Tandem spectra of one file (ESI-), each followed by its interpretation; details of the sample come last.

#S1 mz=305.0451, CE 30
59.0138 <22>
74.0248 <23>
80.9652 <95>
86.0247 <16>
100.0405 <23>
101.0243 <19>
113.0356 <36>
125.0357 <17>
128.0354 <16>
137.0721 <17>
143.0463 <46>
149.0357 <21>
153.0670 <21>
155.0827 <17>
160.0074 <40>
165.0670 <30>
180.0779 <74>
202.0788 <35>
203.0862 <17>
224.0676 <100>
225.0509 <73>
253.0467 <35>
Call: By mass alone: 155.0827 C7H11N2O2-, 153.0670 C7H9N2O2-, 143.0463 C5H7N2O3-, 137.0721 C7H9N2O-, 128.0354 C5H6NO3-, 125.0357 C5H5N2O2-, 113.0356 C4H5N2O2-, 101.0243 C4H5O3-, 100.0405 C4H6NO2-, 86.0247 C3H4NO2-, 74.0248 C2H4NO2-, 59.0138 C2H3O2-. Elutes at 5.7 min.

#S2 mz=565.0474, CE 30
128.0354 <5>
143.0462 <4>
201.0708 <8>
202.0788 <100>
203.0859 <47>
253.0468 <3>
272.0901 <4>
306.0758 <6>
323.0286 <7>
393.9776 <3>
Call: C15H23N2O17P2-; most likely C15H24N2O17P2 as [M-H]-. No structure assigned. Likely class: Pyrimidine nucleotides. Estimated probability 0.74. Elutes at 5.7 min.
Peak formulas, by exact mass: 128.0354: C5H6NO3-; 272.0901: C8H19NO7P-; 306.0758: C11H17NO7P-; 323.0286: C9H12N2O9P-
Ranked candidates for C15H24N2O17P2 [M-H]-: Uridine diphosphate glucose, O=c1nc(O)ccn1C1OC(COP(=O)(O)OP(=O)(O)OC2OC(CO)C(O)C(O)C2O)C(O)C1O, p=0.30; none of these, p=0.70

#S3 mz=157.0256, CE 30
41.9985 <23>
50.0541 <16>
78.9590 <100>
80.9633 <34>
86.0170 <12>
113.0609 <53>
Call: Ion formula probably C5H5N2O4-. Some main peaks are unassigned, so the spectrum may be mixed. Elutes at 5.7 min.

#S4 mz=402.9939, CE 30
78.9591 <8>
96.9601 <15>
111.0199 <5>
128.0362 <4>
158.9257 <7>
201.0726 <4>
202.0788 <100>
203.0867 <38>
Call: Composition C9H13N2O12P2-; not identified further. This scan alone may not settle the call. Some main peaks are unassigned, so the spectrum may be mixed. Elutes at 5.7 min.

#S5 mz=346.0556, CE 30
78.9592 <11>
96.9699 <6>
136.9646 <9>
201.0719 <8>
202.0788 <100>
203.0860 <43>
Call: Ion formula probably C10H13N5O7P-. Some main peaks are unassigned, so the spectrum may be mixed. Elutes at 5.7 min.

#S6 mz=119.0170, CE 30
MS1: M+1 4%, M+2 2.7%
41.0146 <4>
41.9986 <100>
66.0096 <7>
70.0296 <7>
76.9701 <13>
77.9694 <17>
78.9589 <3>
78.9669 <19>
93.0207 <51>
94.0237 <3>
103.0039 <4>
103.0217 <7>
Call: Precursor loses C3H6 to 76.9701. Elutes at 5.7 min.

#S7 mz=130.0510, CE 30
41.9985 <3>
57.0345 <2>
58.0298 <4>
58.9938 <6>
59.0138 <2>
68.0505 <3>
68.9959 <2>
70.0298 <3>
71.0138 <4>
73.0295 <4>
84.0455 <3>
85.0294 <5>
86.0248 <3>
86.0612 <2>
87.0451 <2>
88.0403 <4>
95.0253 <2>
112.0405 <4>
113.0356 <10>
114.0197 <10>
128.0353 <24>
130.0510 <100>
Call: Composition C5H8NO3-; not identified further. Estimated probability 1.00. Elutes at 5.7 min.
Peak formulas, by exact mass: 41.9985: CNO- (C4H8O2 lost); 57.0345: C3H5O- (C2H3NO2 lost); 58.0298: C2H4NO- (C3H4O2 lost); 59.0138: C2H3O2- (C3H5NO lost); 68.0505: C4H6N- (CH2O3 lost); 70.0298: C3H4NO- (C2H4O2 lost); 71.0138: C3H3O2- (C2H5NO lost); 73.0295: C3H5O2- (C2H3NO lost); 84.0455: C4H6NO- (CH2O2 lost); 85.0294: C4H5O2- (CH3NO lost); 86.0248: C3H4NO2- (C2H4O lost); 86.0612: C4H8NO- (CO2 lost); 87.0451: C4H7O2- (HNCO lost); 88.0403: C3H6NO2- (C2H2O lost); 112.0405: C5H6NO2- (H2O lost); 114.0197: C4H4NO3- (CH4 lost); 130.0510: precursor

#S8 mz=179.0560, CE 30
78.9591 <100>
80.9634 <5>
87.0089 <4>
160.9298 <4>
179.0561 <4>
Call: Ion formula probably C6H11O6-. Some main peaks are unassigned, so the spectrum may be mixed. The spectrum may be mixed. Elutes at 5.7 min.

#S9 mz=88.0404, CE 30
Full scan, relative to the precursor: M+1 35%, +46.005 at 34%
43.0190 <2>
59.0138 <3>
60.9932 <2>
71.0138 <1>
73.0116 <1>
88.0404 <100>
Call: Precursor loses NH3 to 71.0138, CH3NO to 43.0190. By mass alone: 71.0138 C3H3O2-, 59.0138 C2H3O2-, 43.0190 C2H3O-. Elutes at 5.8 min.

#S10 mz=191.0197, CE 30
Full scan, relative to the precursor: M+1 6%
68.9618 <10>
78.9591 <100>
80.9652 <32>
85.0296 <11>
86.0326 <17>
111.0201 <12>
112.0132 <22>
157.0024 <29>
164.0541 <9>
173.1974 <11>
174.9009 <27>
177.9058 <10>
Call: Composition C6H7O7-; not identified further. Some main peaks are unassigned, so the spectrum may be mixed. Elutes at 5.8 min.

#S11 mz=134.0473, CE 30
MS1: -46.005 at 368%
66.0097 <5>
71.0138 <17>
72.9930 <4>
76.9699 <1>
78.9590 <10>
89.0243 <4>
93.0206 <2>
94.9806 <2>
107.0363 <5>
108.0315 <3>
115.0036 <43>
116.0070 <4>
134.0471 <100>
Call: Composition C5H4N5-; not identified further. Elutes at 5.8 min.

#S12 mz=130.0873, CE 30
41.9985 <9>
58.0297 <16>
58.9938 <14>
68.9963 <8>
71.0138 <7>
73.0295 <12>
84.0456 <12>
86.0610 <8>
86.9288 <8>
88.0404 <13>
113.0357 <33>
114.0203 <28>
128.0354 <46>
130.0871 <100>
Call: Composition C6H12NO2-; not identified further. The spectrum may be mixed. Elutes at 5.8 min.

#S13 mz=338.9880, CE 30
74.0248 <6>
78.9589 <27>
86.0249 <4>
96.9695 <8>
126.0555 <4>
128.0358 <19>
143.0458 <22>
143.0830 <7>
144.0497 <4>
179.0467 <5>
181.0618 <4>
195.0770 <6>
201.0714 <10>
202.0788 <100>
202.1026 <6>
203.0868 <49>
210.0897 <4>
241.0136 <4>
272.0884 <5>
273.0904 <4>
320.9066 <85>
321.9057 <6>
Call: By mass alone: 143.0458 C5H7N2O3-, 128.0358 C5H6NO3-, 74.0248 C2H4NO2-. Elutes at 5.8 min.

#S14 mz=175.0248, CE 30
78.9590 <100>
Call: Ion formula probably C6H7O6-. This scan alone may not settle the call. Some main peaks are unassigned, so the spectrum may be mixed. Elutes at 5.8 min.

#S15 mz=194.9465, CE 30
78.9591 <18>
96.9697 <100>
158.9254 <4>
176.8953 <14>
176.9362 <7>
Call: Reads as inorganic or metal-containing ion. Estimated probability 0.80. Elutes at 5.8 min.

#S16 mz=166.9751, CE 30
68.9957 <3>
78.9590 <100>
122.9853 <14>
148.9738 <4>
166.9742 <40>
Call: C3H4O6P-; most likely C3H5O6P as [M-H]-. No structure assigned. Likely class: Organic phosphoric acids and derivatives. Estimated probability 0.85. Elutes at 5.8 min.
Peak formulas, by exact mass: 78.9590: O3P- (C3H4O3 lost); 122.9853: C2H4O4P- (CO2 lost); 166.9742: precursor
Ranked candidates for C3H5O6P [M-H]-: Phosphoenolpyruvate, C=C(OP(=O)(O)O)C(=O)O, p=0.10; O=C1OP(=O)(O)OCC1O (in silico), p=0.05; O=P12OC(CO)C(O)(O1)O2, p=0.04; none of these, p=0.81

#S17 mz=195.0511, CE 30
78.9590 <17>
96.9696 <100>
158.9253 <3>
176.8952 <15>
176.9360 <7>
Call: Ion formula probably C6H11O7-. Some main peaks are unassigned, so the spectrum may be mixed. The spectrum may be mixed. Elutes at 5.8 min.

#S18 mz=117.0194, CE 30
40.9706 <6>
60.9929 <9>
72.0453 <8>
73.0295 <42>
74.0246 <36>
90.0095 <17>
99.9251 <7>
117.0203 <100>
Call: Composition C4H5O4-; not identified further. The spectrum may be mixed. Elutes at 5.8 min.

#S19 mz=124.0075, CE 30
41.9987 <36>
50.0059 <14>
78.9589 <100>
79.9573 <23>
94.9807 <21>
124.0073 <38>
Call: Ion formula probably C2H6NO3S-. Elutes at 5.8 min.

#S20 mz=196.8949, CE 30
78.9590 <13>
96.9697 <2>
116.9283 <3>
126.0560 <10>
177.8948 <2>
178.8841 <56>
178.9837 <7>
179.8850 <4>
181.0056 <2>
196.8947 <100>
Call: Reads as inorganic or metal-containing ion. Estimated probability 0.80. Elutes at 5.8 min.

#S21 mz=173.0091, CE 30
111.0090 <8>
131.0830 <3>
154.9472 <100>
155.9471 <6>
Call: Composition C6H5O6-; not identified further. This scan alone may not settle the call. Some main peaks are unassigned, so the spectrum may be mixed. The spectrum may be mixed. Elutes at 5.8 min.

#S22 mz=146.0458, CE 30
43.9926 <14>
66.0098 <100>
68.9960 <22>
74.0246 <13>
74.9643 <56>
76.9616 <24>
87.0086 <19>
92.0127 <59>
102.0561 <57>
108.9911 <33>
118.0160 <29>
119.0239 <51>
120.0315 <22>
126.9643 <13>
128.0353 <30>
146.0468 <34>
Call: Composition C5H8NO4-; not identified further. Elutes at 5.8 min.

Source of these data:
Mass spectrometer: Thermo Orbitrap Exploris 120
Run type: pooled QC
This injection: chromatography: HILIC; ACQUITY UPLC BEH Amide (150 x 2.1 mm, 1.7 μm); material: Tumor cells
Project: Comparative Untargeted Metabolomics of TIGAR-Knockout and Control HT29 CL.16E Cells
